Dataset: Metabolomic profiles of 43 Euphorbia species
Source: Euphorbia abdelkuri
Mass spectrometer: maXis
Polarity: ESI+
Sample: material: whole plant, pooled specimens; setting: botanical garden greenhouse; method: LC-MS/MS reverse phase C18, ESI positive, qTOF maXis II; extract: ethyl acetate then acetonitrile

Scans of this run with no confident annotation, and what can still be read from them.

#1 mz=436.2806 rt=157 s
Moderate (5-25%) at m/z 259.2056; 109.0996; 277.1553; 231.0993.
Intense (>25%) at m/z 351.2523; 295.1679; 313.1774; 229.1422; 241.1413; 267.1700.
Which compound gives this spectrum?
No formula scored well. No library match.

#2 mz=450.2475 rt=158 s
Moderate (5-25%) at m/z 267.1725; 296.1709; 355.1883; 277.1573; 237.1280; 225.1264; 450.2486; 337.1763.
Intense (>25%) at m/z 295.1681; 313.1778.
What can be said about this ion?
No formula scored well. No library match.

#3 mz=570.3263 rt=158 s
Moderate (5-25%) at m/z 107.0853 [C8H11+]; 137.0576; 133.0998 [C10H13+]; 145.1003 [C11H13+]; 95.0501.
Intense (>25%) at m/z 167.0700 [C9H11O3+]; 237.1112 [C13H17O4+]; 139.0744 [C8H11O2+]; 195.0993 [C11H15O3+]; 165.0530 [C9H9O3+].
What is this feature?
Best ion formula, uncertain: C29H48NO10+.

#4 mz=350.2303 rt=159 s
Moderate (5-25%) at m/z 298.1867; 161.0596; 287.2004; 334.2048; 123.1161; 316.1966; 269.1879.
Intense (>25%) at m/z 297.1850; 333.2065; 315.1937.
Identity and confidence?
The ion is C20H32NO4+. A better scan would help confirm this.

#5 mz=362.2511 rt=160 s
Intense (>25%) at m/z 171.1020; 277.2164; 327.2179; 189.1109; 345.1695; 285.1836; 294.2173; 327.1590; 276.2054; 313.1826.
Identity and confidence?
The ion is C18H36NO6+. A better scan would help confirm this.

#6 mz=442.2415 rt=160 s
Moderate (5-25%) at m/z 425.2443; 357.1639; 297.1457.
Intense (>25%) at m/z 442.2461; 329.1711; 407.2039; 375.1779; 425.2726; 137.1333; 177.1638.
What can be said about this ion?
Neutral losses: H2O + NH3 to 407.2039. No formula scored well. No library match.

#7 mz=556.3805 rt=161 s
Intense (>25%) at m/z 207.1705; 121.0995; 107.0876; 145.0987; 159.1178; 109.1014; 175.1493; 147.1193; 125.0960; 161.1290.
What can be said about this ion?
Best ion formula, uncertain: C30H54NO8+. Much of the strong signal is not assigned to this ion.

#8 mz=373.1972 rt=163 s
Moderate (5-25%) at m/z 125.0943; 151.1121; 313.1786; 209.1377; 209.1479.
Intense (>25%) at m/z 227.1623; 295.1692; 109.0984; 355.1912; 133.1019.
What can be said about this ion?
Best ion formula, uncertain: C20H30NaO5+.
